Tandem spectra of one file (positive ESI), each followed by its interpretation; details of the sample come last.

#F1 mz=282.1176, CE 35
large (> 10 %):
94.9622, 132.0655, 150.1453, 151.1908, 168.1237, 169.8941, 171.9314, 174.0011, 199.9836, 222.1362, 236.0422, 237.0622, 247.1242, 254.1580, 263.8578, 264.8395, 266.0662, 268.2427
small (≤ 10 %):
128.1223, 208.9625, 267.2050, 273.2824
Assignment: Formula: undetermined. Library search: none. Retention 22.5 min.

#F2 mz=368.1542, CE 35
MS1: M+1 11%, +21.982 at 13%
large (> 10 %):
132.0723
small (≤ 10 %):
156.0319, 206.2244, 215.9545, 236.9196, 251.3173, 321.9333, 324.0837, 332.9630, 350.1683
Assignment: Formula: undetermined. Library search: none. Retention 24.3 min.

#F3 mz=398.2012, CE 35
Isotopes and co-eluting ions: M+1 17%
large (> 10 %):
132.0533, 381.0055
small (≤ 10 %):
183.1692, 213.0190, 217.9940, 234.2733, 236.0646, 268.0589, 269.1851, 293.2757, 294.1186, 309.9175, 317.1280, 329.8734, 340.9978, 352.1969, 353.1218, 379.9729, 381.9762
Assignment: Formula: undetermined. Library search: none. Retention 24.4 min.

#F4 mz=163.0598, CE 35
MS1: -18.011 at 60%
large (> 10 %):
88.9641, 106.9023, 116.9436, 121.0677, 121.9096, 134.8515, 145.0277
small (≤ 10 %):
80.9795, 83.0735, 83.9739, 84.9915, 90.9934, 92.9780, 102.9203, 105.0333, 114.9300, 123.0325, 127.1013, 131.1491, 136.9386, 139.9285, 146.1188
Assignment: Best ion formula, uncertain: C6H11O5+. This ion alone may not settle the call. Some main peaks are unassigned, so the spectrum may be mixed. Retention 23.5 min.

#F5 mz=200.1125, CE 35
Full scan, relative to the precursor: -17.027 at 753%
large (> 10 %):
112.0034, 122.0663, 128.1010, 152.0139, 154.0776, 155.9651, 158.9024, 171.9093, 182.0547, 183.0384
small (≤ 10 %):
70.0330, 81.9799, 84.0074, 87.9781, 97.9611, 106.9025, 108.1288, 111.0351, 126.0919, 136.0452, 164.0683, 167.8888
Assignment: Mass differences fit C6H6 to 122.0663. Formula: undetermined. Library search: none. Retention 23.7 min.

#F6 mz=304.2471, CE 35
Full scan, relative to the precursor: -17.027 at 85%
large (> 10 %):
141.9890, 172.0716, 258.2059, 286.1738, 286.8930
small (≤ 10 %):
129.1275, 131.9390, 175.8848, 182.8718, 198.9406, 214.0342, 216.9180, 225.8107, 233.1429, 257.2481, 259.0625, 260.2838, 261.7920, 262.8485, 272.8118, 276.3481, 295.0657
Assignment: Mass differences fit C2H6O to 258.2059. Formula: undetermined. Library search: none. Retention 23.4 min.

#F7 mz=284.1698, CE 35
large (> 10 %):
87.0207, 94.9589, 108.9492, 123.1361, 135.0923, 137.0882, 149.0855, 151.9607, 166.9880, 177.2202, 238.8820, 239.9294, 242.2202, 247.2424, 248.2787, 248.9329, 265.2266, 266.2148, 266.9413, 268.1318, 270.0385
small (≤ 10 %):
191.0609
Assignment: Formula: undetermined. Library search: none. Retention 24.9 min.

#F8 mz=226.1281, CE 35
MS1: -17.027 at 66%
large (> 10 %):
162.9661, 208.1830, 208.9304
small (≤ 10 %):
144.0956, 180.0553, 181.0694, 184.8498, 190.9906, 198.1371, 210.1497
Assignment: Best ion formula, uncertain: C8H20NO6+. This ion alone may not settle the call. Some main peaks are unassigned, so the spectrum may be mixed. Retention 23.0 min.

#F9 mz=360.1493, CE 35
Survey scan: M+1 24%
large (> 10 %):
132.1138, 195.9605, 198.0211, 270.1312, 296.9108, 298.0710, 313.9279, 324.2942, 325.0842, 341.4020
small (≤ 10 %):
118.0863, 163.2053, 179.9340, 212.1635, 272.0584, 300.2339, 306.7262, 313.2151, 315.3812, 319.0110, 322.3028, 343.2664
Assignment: Formula: undetermined. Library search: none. Retention 23.3 min.

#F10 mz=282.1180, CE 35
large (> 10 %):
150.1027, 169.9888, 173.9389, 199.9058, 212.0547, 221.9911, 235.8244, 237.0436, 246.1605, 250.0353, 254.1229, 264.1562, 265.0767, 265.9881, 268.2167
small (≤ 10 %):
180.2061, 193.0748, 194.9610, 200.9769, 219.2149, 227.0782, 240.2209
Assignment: Mass differences fit CO to 254.1229. Formula: undetermined. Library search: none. Retention 23.4 min.

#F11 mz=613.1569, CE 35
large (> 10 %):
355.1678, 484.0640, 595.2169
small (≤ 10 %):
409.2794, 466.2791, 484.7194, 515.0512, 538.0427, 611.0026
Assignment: Candidate ion formulas, none certain: C30H29O14+, score 0.23. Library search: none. The spectrum may be mixed. Retention 22.7 min.

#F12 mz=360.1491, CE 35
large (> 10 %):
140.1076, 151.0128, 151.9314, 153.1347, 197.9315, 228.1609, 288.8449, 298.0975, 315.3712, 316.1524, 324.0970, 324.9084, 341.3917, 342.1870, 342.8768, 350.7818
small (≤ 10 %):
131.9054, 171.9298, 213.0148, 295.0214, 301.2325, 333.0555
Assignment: Best ion formula, uncertain: C12H26NO11+. A better scan would help confirm this. Some main peaks are unassigned, so the spectrum may be mixed. Retention 24.1 min.

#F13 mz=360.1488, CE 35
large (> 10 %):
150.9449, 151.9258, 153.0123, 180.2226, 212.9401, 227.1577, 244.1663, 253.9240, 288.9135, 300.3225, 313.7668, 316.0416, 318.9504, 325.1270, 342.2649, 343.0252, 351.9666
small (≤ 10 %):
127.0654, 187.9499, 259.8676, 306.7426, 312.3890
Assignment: Best ion formula, uncertain: C12H26NO11+. A better scan would help confirm this. Some main peaks are unassigned, so the spectrum may be mixed. Retention 24.0 min.

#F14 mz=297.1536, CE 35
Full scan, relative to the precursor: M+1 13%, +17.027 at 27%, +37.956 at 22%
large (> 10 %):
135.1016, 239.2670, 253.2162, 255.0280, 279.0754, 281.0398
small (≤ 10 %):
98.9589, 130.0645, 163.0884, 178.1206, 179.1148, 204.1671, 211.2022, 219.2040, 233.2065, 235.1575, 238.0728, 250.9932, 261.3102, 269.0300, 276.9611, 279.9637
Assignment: Mass differences fit C6H10O5 to 135.1016. Formula: undetermined. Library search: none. Retention 25.1 min.

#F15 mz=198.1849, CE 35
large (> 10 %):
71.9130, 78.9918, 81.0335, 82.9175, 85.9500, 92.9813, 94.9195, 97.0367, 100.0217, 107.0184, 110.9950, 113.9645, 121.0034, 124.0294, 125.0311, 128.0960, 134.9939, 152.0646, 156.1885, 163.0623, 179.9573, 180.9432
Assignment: Best ion formula, uncertain: C12H24NO+. Some main peaks are unassigned, so the spectrum may be mixed. Retention 23.5 min.

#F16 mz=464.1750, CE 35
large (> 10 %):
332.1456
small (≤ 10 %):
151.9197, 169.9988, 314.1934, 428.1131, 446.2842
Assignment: Best ion formula, uncertain: C24H26N5O3S+. Confidence 0.58. Retention 24.4 min.
Ranked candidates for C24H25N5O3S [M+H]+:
- Berzosertib, CNCc1ccc(-c2cc(-c3nc(-c4ccc(S(=O)(=O)C(C)C)cc4)cnc3N)on2)cc1 (0.27)
- not listed (0.73)
Peaks:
- 332.1456 C22H22NS+ (C2H4N4O3 lost)

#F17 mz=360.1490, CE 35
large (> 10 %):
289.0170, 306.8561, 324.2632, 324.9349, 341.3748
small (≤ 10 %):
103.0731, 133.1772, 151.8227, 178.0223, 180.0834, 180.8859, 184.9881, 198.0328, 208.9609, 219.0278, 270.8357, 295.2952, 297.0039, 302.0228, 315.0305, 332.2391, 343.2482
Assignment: Best ion formula, uncertain: C12H26NO11+. A better scan would help confirm this. Some main peaks are unassigned, so the spectrum may be mixed. Retention 22.8 min.

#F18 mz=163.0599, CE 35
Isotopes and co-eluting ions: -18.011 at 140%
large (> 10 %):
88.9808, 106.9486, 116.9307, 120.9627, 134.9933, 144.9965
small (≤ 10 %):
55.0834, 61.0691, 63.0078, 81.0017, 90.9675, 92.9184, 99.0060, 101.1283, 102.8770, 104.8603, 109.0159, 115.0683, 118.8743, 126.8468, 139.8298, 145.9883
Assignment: Best ion formula, uncertain: C6H11O5+. A better scan would help confirm this. Some main peaks are unassigned, so the spectrum may be mixed. Retention 22.9 min.

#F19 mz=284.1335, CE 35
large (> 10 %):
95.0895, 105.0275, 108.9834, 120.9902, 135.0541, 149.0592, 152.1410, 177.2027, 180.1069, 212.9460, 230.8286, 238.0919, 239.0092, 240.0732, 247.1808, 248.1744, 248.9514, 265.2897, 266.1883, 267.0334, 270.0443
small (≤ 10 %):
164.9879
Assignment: Mass differences fit C2H6O to 238.0919. Formula: undetermined. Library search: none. Retention 24.0 min.

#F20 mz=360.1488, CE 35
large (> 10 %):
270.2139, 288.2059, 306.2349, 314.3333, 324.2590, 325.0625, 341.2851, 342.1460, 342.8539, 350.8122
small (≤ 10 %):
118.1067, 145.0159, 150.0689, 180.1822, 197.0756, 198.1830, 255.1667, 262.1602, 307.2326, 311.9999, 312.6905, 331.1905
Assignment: Best ion formula, uncertain: C12H26NO11+. A better scan would help confirm this. Some main peaks are unassigned, so the spectrum may be mixed. Retention 22.8 min.

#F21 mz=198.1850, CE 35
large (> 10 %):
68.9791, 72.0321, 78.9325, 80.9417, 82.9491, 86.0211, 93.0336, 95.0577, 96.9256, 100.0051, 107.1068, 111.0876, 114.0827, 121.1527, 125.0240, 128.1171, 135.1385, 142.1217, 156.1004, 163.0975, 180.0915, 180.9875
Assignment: Mass differences fit C4H8 to 142.1217. Formula: undetermined. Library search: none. Retention 23.3 min.

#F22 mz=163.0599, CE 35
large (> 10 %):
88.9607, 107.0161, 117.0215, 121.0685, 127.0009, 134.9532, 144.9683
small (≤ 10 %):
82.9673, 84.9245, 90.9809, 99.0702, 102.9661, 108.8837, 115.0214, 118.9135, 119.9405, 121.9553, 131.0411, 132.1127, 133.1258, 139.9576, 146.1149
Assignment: Best ion formula, uncertain: C6H11O5+. Some main peaks are unassigned, so the spectrum may be mixed. The spectrum may be mixed. Retention 23.3 min.

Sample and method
Listed for the study as a whole: Petroselinum crispum, blank sample
Instrument: LTQ-FT (Thermo Fisher Scientific)
This injection: organism: Petroselinum crispum; tissue: shoot; treatment: greenhouse grown; cultivar: Paramount
Dataset: LC-MS analysis of parsley
